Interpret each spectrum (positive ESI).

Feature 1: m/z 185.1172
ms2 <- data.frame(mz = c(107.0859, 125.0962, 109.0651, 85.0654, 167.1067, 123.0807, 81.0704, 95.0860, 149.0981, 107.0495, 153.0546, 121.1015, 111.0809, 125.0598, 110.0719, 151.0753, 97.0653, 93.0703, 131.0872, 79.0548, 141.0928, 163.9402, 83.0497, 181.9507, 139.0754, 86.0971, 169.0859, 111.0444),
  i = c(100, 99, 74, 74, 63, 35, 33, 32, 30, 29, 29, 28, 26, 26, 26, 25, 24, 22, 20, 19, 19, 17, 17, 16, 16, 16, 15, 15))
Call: Losses from the precursor: H2O to 167.1067, C2H6O to 139.0754, C2H4O2 to 125.0962, CH2O2 + H2O to 121.1015. Small ions: 125.0962 C8H13O+, 125.0598 C7H9O2+, 123.0807 C8H11O+, 121.1015 C9H13+, 111.0809 C7H11O+, 111.0444 C6H7O2+, 109.0651 C7H9O+, 107.0859 C8H11+, 97.0653 C6H9O+, 95.0860 C7H11+, 93.0703 C7H9+, 85.0654 C5H9O+, 83.0497 C5H7O+, 81.0704 C6H9+, 79.0548 C6H7+. Retention time: 82 s.

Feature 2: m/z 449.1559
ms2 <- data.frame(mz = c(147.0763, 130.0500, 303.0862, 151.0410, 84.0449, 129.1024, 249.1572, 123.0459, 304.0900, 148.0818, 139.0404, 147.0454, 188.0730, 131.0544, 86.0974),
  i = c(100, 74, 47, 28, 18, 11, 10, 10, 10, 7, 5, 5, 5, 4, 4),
  ann = c("C5H11N2O3+", "C5H8NO3+", "C16H15O6+", NA, "C4H6NO+", "C6H13N2O+", NA, NA, NA, NA, NA, NA, NA, NA, NA))
Call: Likely formula C21H24N2O9 ([M+H]+, ion C21H25N2O9+). Confidence 0.88. Retention time: 82 s.
Possible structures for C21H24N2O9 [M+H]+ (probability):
  NC(=O)CCC(NCc1c(O)cc(O)c2c1OC(c1ccc(O)c(O)c1)C(O)C2)C(=O)O (in silico): 0.15
  not listed: 0.85

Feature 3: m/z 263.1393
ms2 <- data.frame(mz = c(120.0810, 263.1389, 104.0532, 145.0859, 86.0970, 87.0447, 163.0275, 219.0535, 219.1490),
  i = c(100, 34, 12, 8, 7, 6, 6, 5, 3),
  ann = c("C8H10N+", "precursor", NA, "C7H13O3+", "C5H12N+", "C4H7O2+", NA, NA, NA))
Call: Likely formula C14H18N2O3 ([M+H]+, ion C14H19N2O3+). Class: Carboxylic acids and derivatives. Confidence 0.90. Retention time: 86 s.

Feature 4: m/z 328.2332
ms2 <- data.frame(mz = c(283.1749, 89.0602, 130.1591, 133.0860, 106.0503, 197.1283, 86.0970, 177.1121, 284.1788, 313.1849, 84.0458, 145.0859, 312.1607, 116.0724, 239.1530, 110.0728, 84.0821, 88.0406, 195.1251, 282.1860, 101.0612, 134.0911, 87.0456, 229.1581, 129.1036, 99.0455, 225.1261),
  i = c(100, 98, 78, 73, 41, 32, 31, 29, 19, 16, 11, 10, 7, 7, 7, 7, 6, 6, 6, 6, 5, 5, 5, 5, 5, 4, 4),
  ann = c("C12H27O7+ (C2H7N lost)", "C4H9O2+", NA, "C6H13O3+", NA, NA, NA, "C8H17O4+", NA, NA, NA, "C7H13O3+", NA, NA, NA, NA, NA, NA, NA, NA, NA, NA, NA, NA, NA, NA, NA))
Call: Ion formula probably C14H34NO7+. This scan alone may not settle the call. Confidence 0.88. Retention time: 87 s.

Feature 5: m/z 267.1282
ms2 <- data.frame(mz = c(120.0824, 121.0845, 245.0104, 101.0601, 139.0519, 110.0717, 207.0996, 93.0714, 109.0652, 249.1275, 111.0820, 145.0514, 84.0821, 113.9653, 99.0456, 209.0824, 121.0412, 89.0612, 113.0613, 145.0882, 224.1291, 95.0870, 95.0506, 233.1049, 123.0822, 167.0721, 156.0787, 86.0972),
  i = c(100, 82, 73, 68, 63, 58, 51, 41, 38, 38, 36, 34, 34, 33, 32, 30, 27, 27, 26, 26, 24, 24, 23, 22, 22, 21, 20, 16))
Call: Small ions: 109.0652 C7H9O+, 101.0601 C5H9O2+, 86.0972 C5H12N+. Often a marker: 86.0972 (leucine or isoleucine immonium); isomers are possible. Retention time: 87 s.

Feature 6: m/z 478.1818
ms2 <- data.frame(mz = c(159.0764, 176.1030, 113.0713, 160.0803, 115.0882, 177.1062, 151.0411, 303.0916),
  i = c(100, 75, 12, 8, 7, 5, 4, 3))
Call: Small ions: 159.0764 C6H11N2O3+, 113.0713 C5H9N2O+. Retention time: 87 s.

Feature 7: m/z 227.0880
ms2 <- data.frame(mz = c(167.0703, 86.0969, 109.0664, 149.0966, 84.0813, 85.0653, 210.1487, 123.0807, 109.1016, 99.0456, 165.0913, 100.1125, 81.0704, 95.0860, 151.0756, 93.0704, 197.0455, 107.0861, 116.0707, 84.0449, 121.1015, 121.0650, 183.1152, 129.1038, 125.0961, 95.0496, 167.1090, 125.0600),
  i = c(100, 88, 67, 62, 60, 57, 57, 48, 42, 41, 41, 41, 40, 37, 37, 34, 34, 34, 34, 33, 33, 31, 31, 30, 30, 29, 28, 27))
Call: Small ions: 125.0961 C8H13O+, 95.0860 C7H11+, 85.0653 C5H9O+, 81.0704 C6H9+. Retention time: 91 s.

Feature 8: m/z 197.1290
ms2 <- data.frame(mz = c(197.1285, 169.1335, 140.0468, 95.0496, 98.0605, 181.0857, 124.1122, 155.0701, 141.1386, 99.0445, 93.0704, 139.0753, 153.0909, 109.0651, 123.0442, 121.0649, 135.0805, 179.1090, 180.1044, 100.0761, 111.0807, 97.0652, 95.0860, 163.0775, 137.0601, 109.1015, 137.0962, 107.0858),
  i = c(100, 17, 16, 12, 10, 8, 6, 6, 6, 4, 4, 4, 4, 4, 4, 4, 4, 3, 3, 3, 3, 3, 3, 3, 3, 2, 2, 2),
  ann = c("precursor", "C9H17N2O+ (CO lost)", NA, "C6H7O+", "C5H8NO+ (C5H9NO lost)", NA, "C8H14N+ (C2H3NO2 lost)", NA, "C8H17N2+ (C2O2 lost)", "C5H7O2+ (C5H10N2 lost)", "C7H9+", "C8H11O2+ (C2H6N2 lost)", "C9H13O2+ (CH4N2 lost)", "C7H9O+ (C3H8N2O lost)", "C7H7O2+ (C3H10N2 lost)", "C8H9O+ (C2H8N2O lost)", "C9H11O+ (CH6N2O lost)", NA, NA, "C5H10NO+ (C5H7NO lost)", "C7H11O+ (C3H6N2O lost)", "C6H9O+", "C7H11+", NA, "C8H9O2+ (C2H8N2 lost)", "C8H13+ (C2H4N2O2 lost)", "C9H13O+ (CH4N2O lost)", "C8H11+ (C2H6N2O2 lost)"))
Call: Ion formula probably C10H17N2O2+. Confidence 0.83. Retention time: 94 s.

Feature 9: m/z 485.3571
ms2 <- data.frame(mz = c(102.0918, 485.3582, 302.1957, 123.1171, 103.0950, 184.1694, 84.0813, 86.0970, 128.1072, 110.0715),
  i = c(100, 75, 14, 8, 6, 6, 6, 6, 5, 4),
  ann = c("C5H12NO+", "precursor", "C15H28NO5+", "C9H15+", NA, "C11H22NO+", "C5H10N+ tetrahydropyridinium (piperidine type)", "C5H12N+", "C7H14NO+", NA))
Call: Likely CC1(C)CC(OC(=O)CCC(=O)OC2CC(C)(C)N(CCO)C(C)(C)C2)CC(C)(C)N1CCO (C26H48N2O6, [M+H]+). Confidence 0.72. Retention time: 95 s.
Possible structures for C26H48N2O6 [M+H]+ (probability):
  CC1(C)CC(OC(=O)CCC(=O)OC2CC(C)(C)N(CCO)C(C)(C)C2)CC(C)(C)N1CCO: 0.72
  CCON1C(C)(C)CC(OC(=O)CCC(=O)OC2CC(C)(C)N(OCC)C(C)(C)C2)CC1(C)C: 0.04
  not listed: 0.24

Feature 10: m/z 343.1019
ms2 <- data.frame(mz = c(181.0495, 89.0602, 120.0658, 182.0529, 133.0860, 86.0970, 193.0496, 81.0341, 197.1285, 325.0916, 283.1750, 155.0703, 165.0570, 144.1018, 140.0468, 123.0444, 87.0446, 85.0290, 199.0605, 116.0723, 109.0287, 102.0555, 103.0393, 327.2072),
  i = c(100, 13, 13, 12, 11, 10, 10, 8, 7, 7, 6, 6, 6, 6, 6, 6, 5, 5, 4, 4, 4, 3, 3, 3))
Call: Losses from the precursor: C6H10O5 to 181.0495. Small ions: 155.0703 C8H11O3+, 133.0860 C6H13O3+, 123.0444 C7H7O2+, 120.0658 C4H10NO3+, 89.0602 C4H9O2+, 86.0970 C5H12N+, 81.0341 C5H5O+. Retention time: 98 s.

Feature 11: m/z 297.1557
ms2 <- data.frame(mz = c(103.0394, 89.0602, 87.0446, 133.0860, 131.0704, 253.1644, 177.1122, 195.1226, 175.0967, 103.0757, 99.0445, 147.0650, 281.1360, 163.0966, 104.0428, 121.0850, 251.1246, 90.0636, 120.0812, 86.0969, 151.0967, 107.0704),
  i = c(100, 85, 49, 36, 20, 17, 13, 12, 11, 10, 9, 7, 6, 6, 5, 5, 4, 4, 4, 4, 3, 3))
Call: Likely magnesium adduct ion: MgC17H23NO2+. Confidence 0.78. Retention time: 100 s.

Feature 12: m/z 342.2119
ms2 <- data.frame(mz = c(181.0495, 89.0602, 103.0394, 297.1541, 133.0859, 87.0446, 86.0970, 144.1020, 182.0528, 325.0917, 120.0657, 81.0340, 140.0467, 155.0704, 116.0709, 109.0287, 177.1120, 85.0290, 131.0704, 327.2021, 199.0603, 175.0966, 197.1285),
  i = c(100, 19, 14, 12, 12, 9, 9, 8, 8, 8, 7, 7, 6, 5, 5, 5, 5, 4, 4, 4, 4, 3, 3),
  ann = c("C9H9O4+", "C4H9O2+", "C4H7O3+", "C12H25O8+ (C2H7N lost)", "C6H13O3+", "C4H7O2+", NA, NA, NA, NA, NA, "C5H5O+", NA, "C8H11O3+", NA, "C6H5O2+", "C8H17O4+", "C4H5O2+", "C6H11O3+", NA, NA, NA, NA))
Call: Ion formula probably C14H32NO8+. Confidence 0.67. Retention time: 100 s.

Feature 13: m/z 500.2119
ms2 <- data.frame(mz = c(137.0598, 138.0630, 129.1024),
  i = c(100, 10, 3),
  ann = c("C8H9O2+", NA, NA))
Call: [M+NH4]+ of C23H30O11; a weak lead is COc1cc(C(CO)C(O)c2ccc(OC3OC(CO)C(O)C(O)C3O)c(OC)c2)ccc1O or something close to it. Confidence 0.51. Retention time: 101 s.
Possible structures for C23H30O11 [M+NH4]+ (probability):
  Hovetrichoside A, COc1cc(C(CO)C(OC2OC(CO)C(O)C(O)C2O)c2ccc(O)c(OC)c2)ccc1O: 0.12
  COc1cc(C(CO)C(O)c2ccc(OC3OC(CO)C(O)C(O)C3O)c(OC)c2)ccc1O: 0.11
  not listed: 0.77

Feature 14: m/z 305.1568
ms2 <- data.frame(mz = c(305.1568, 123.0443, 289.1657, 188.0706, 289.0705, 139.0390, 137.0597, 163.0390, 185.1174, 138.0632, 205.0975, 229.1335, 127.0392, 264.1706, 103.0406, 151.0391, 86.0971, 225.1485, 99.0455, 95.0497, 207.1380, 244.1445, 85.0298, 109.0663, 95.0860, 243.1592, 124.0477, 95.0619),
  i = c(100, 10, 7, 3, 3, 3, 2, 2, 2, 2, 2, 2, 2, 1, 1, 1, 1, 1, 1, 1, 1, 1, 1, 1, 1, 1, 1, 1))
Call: Ion formula C12H26NaO7+; adduct and structure open. Another ion of the same compound would help confirm this. Retention time: 103 s.

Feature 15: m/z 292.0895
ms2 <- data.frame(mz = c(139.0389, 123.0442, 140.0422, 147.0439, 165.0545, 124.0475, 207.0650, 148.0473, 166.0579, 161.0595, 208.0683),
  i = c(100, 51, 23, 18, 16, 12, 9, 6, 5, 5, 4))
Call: Likely epicatechin, Oc1cc(O)c2c(c1)OC(c1ccc(O)c(O)c1)C(O)C2 (C15H14O6, [M+H]+). Class: Flavonoids. The selected precursor is its M+1 isotope peak. Confidence 0.76. Retention time: 104 s.

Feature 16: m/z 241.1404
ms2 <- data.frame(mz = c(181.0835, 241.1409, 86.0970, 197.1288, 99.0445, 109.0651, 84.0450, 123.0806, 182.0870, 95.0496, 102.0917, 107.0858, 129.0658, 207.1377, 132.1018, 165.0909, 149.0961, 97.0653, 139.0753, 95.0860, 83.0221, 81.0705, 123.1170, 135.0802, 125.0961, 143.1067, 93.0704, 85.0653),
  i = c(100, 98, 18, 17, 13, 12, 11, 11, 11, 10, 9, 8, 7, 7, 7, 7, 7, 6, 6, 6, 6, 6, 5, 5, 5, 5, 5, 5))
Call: Small ions: 102.0917 C5H12NO+. Retention time: 106 s.

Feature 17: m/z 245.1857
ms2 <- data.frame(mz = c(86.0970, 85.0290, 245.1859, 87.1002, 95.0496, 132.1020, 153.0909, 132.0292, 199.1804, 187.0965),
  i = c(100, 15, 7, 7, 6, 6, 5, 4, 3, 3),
  ann = c("C5H12N+", "C4H5O2+", "precursor", NA, "C6H7O+", "C6H14NO2+", "C9H13O2+ (C3H12N2O lost)", NA, NA, NA))
Call: [M+H]+ of C12H24N2O3; a weak lead is Leucylleucine, CC(C)CC(N)C(=O)NC(CC(C)C)C(=O)O or something close to it. Confidence 0.55. Retention time: 106 s.
Possible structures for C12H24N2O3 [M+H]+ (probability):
  Leucylleucine, CC(C)CC(N)C(=O)NC(CC(C)C)C(=O)O: 0.55
  H-Leu-Ile-OH, CCC(C)C(NC(=O)C(N)CC(C)C)C(=O)O: 0.05
  H-Ile-Leu-OH, CCC(C)C(N)C(=O)NC(CC(C)C)C(=O)O: 0.04
  Isoleucylisoleucine, CCC(C)C(N)C(=O)NC(C(=O)O)C(C)CC: 0.03
  not listed: 0.33

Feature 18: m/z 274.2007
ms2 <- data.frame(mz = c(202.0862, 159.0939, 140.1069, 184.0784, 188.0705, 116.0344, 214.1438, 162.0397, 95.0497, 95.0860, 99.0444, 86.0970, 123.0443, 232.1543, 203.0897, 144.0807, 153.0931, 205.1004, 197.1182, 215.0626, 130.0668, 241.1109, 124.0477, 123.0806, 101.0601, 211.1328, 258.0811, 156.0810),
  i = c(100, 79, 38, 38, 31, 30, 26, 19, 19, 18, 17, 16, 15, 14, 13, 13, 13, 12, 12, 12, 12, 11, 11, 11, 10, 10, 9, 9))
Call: Ion formula probably C14H28NO4+. This scan alone may not settle the call. Much of the strong signal is not assigned to this ion. Retention time: 106 s.

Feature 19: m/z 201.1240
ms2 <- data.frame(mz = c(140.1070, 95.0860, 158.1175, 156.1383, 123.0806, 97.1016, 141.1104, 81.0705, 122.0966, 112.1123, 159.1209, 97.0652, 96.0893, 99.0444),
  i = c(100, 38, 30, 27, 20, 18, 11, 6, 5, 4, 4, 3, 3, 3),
  ann = c("C8H14NO+ (CH3NO2 lost)", "C7H11+", "C8H16NO2+ (HNCO lost)", NA, "C8H11O+ (CH6N2O2 lost)", "C7H13+", NA, "C6H9+", "C8H12N+ (CH5NO3 lost)", NA, NA, NA, NA, NA))
Call: Ion formula probably C9H17N2O3+. This spectrum alone may not be enough to confirm it. Confidence 0.70. Retention time: 107 s.

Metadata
Organism: Homo sapiens
Acquired on: Q Exactive
Preparation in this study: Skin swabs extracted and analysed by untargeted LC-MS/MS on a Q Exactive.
Material: skin swab
Data set: MS Person Group 2
